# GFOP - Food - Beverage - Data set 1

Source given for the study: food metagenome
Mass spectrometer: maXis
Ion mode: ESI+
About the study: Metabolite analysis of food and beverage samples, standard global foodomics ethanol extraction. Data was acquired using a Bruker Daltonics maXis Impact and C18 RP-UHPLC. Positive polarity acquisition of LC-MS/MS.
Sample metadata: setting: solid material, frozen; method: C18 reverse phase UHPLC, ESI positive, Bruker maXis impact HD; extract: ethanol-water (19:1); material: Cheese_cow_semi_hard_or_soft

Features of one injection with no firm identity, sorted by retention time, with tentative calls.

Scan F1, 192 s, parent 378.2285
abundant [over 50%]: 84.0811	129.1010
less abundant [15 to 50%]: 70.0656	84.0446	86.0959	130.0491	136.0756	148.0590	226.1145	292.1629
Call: Small ions: 130.0491 C5H8NO3+, 86.0959 C5H12N+, 84.0811 C5H10N+, 84.0446 C4H6NO+, 70.0656 C4H8N+.

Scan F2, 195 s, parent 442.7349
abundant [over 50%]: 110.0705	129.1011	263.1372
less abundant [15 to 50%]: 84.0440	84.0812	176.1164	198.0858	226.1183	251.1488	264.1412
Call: Small ions: 110.0705 C5H8N3+, 84.0812 C5H10N+, 84.0440 C4H6NO+.

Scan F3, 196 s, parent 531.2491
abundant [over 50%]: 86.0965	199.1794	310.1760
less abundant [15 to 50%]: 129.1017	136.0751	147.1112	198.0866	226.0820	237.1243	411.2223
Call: Small ions: 86.0965 C5H12N+.

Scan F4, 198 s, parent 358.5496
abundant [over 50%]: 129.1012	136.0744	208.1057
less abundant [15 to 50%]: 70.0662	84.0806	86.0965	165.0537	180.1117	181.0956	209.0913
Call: Small ions: 86.0965 C5H12N+, 84.0806 C5H10N+, 70.0662 C4H8N+.

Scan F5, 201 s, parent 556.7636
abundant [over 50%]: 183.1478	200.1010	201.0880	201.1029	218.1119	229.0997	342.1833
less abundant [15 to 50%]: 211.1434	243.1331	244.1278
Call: Not annotated.

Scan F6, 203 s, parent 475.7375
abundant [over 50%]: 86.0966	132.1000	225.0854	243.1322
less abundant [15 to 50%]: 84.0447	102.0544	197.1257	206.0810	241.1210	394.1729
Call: Small ions: 102.0544 C4H8NO2+, 86.0966 C5H12N+, 84.0447 C4H6NO+.

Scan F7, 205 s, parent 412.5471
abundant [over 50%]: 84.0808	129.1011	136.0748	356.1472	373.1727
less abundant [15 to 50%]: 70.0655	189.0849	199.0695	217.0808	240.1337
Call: Small ions: 84.0808 C5H10N+, 70.0655 C4H8N+.

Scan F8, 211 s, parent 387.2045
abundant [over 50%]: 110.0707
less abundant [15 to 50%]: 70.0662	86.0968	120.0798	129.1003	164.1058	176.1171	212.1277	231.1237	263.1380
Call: Small ions: 110.0707 C5H8N3+, 86.0968 C5H12N+, 70.0662 C4H8N+.

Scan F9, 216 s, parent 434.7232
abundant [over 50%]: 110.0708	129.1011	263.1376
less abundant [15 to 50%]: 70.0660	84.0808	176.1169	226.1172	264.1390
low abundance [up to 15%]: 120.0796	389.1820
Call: Small ions: 110.0708 C5H8N3+, 84.0808 C5H10N+, 70.0660 C4H8N+.

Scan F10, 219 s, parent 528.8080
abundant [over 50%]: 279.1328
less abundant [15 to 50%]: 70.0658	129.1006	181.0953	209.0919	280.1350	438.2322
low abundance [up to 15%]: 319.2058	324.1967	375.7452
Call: Small ions: 70.0658 C4H8N+.

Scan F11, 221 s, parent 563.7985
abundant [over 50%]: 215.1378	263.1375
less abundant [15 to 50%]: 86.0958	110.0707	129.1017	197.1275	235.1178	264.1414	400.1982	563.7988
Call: Small ions: 110.0707 C5H8N3+, 86.0958 C5H12N+.

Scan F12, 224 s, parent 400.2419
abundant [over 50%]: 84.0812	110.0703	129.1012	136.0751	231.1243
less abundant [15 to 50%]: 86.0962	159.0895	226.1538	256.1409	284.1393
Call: Small ions: 86.0962 C5H12N+, 84.0812 C5H10N+.

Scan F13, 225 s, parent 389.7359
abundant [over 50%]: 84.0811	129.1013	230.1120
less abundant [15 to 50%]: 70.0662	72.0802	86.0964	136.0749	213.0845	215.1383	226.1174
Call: Small ions: 86.0964 C5H12N+, 84.0811 C5H10N+, 72.0802 C4H10N+, 70.0662 C4H8N+.

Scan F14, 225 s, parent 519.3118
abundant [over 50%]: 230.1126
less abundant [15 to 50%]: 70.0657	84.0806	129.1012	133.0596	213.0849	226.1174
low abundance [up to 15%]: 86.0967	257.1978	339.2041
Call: Small ions: 86.0967 C5H12N+, 84.0806 C5H10N+, 70.0657 C4H8N+.

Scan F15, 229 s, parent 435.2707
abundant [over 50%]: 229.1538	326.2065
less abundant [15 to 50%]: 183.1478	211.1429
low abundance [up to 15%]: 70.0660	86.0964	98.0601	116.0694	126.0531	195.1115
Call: Small ions: 86.0964 C5H12N+, 70.0660 C4H8N+.
